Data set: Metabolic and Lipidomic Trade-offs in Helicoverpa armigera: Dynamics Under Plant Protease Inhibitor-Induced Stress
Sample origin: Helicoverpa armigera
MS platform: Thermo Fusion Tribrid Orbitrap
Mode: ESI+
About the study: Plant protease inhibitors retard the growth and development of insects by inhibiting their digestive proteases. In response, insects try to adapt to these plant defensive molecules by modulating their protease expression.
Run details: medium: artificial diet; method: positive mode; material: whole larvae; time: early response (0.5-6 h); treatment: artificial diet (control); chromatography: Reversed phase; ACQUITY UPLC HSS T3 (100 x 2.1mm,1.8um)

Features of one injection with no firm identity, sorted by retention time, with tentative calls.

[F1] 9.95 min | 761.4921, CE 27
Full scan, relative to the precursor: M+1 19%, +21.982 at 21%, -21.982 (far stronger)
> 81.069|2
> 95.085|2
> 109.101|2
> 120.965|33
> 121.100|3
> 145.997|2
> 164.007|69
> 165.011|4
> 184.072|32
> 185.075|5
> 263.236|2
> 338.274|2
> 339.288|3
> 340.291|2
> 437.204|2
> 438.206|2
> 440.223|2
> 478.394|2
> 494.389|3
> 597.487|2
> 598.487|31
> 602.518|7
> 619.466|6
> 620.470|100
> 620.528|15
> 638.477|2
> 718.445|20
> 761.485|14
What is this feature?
Ion formula C41H72NNaO8P+; adduct and structure open. The selected precursor is its M+1 isotope peak.

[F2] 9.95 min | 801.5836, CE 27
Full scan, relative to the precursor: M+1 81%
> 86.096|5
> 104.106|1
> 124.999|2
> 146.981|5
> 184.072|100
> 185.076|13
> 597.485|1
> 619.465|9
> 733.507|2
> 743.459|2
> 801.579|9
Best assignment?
Best ion formula, uncertain: C44H83NO9P+. The selected precursor is its M+1 isotope peak. Estimated probability 0.87.

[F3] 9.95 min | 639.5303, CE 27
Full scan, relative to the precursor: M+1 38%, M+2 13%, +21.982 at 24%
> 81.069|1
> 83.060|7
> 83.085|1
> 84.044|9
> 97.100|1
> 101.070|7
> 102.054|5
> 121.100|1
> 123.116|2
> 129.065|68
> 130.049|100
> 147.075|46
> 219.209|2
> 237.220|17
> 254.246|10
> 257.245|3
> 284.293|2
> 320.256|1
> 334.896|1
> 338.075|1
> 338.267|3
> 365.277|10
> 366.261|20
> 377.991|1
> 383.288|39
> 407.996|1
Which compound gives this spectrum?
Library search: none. No formula scored well. Fragments with one fitting formula: 147.075 C5H11N2O3+, 130.049 C5H8NO3+, 129.065 C5H9N2O2+.

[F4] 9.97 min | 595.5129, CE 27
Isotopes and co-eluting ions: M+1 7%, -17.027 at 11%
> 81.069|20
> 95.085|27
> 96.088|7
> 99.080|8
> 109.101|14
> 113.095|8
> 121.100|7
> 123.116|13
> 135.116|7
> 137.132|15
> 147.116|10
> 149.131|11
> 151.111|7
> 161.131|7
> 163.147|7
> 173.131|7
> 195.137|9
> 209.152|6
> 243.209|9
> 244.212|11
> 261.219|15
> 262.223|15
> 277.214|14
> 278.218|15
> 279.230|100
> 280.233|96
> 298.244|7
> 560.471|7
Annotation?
Likely formula C36H64O5 ([M+NH4]+, ion C36H68NO5+). The selected precursor is its M+1 isotope peak. Estimated probability 0.75.

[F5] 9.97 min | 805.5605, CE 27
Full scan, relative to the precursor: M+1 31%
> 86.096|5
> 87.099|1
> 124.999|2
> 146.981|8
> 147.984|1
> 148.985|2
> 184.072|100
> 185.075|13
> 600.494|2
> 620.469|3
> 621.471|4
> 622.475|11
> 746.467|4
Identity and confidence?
Probably PC 38:7, C46H78NO8P, as [M+H]+. The selected precursor is its M+1 isotope peak. Estimated probability 0.88.

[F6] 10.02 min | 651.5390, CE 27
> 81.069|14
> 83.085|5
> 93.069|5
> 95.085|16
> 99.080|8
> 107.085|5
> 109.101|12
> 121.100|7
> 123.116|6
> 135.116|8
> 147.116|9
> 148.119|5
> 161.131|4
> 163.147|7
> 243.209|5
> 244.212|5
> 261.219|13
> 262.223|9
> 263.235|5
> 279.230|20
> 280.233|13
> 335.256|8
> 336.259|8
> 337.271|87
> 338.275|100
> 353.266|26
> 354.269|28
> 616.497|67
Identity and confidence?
Ion formula C39H72NO6+; adduct and structure open. The selected precursor is its M+1 isotope peak.

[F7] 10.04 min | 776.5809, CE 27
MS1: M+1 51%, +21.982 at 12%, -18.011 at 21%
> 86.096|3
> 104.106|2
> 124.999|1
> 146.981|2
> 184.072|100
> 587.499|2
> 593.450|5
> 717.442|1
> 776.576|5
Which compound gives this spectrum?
Probably PC 34:1;O, C42H82NO9P, as [M+H]+. Estimated probability 0.74.

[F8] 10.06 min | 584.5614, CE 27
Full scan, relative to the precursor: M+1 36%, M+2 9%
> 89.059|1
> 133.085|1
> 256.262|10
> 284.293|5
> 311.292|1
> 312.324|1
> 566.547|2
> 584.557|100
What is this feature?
Fragments: 284.293 C18H38NO+, 256.262 C16H34NO+. Probably Cer 36:0;O3, C36H73NO4, as [M+H]+. Estimated probability 0.75.

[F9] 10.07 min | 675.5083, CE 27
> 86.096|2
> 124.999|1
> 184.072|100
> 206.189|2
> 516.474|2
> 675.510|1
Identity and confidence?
A weak lead: SM 31:2;O3, C36H71N2O7P, [M+H]+. Estimated probability 0.62. The spectrum may be mixed.

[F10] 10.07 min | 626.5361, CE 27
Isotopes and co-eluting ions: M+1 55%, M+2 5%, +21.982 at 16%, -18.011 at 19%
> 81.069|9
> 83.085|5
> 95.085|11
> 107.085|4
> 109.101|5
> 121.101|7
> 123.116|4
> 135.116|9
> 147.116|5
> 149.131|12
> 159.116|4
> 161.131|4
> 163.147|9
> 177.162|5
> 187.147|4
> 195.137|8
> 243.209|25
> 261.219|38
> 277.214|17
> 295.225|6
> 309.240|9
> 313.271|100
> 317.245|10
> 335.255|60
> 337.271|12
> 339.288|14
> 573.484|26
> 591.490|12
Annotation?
Best ion formula, uncertain: C37H72NO6+.

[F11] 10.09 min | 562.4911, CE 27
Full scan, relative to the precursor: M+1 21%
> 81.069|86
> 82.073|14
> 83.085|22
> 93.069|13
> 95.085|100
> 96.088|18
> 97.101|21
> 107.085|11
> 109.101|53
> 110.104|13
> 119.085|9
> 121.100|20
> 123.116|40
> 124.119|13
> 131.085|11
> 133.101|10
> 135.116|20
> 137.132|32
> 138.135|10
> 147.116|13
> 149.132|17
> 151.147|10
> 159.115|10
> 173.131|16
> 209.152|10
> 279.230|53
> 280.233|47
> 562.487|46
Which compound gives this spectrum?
Ion formula C36H65O4+; adduct and structure open. Likely class: Fatty Acyls. The selected precursor is its M+1 isotope peak. Estimated probability 0.97.

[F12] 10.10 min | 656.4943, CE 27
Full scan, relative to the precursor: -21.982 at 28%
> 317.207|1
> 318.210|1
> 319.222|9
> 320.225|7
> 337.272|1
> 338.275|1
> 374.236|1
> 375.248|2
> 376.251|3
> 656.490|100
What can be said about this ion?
Best ion formula, uncertain: C39H68NaO6+.

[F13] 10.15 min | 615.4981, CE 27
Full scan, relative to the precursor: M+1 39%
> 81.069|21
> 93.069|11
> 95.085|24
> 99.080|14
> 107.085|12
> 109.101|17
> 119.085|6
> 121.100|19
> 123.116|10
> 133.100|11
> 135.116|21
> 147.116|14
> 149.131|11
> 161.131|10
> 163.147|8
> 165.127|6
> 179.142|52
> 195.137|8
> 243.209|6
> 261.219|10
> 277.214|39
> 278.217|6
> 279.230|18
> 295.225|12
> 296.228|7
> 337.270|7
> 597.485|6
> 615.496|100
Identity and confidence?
Main product ions: 277.214 C18H29O2+, 179.142 C12H19O+, 95.085 C7H11+, 81.069 C6H9+. Best ion formula, uncertain: C39H67O5+. Estimated probability 0.80.

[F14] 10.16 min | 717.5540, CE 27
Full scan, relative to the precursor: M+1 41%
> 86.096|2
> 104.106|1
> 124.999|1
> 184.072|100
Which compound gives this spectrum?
Likely formula C39H77N2O7P ([M+H]+, ion C39H78N2O7P+). Estimated probability 0.89.

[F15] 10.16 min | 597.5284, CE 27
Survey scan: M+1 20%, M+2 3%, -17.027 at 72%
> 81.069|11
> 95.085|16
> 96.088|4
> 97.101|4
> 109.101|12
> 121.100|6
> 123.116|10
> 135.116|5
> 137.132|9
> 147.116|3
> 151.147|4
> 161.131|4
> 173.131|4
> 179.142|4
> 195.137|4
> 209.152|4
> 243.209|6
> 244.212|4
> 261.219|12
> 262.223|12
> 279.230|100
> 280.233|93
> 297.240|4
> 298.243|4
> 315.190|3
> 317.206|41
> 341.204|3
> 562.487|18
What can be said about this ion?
Ion formula C36H70NO5+; adduct and structure open. The selected precursor is its M+1 isotope peak.

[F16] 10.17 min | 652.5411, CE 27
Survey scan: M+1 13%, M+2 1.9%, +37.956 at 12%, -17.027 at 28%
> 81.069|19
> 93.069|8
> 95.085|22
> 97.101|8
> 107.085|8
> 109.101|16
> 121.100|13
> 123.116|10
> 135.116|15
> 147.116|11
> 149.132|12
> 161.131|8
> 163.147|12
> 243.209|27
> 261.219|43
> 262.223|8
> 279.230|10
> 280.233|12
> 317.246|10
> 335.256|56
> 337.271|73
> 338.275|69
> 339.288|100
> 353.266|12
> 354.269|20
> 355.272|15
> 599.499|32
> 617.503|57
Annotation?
Best ion formula, uncertain: C39H72NO6+.

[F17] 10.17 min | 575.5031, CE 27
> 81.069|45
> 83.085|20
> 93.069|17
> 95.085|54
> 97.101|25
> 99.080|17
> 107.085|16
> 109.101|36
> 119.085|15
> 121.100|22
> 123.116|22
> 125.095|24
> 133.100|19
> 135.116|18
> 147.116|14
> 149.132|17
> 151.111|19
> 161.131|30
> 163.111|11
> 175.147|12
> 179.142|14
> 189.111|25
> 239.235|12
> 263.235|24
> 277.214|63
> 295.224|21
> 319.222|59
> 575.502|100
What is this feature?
Best ion formula, uncertain: C37H67O4+. The call may need more than this one scan. Estimated probability 0.84. The spectrum may be mixed.

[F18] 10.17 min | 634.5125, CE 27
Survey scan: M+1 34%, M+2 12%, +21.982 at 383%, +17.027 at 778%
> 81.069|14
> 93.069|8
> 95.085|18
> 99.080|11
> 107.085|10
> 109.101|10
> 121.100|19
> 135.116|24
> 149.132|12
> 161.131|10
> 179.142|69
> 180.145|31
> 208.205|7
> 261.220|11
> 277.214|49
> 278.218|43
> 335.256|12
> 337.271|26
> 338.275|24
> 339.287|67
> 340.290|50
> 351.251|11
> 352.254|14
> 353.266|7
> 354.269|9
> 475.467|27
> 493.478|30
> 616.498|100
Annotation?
Best ion formula, uncertain: C39H69O6+. The selected precursor is its M+1 isotope peak. Estimated probability 0.78.

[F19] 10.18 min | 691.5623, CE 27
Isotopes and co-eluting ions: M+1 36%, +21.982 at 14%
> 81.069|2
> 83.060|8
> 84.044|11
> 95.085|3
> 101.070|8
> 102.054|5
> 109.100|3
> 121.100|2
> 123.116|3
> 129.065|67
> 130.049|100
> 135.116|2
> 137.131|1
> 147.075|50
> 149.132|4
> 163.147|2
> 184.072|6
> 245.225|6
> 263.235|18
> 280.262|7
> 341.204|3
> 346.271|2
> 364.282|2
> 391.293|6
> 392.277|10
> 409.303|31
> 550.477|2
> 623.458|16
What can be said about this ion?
Main product ions: 409.303 C23H41N2O4+, 263.235 C18H31O+, 147.075 C5H11N2O3+, 130.049 C5H8NO3+, 129.065 C5H9N2O2+, 84.044 C4H6NO+. Likely formula C41H74N2O6 ([M+H]+, ion C41H75N2O6+). Estimated probability 0.89.
Structure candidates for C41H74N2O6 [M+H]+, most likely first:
- CCCCCCCCC=CCCCCCCCC(=O)OC(CC=CCCCCCCCC(=O)NC(CCC(N)=O)C(=O)O)CCCCCC (in silico): 0.11
- CCCCCCCCC=CCCCCCCCC(=O)OC(C=CCCCCCCCC)CCCCCCC(=O)NC(CCC(N)=O)C(=O)O (in silico): 0.10
- other: 0.79
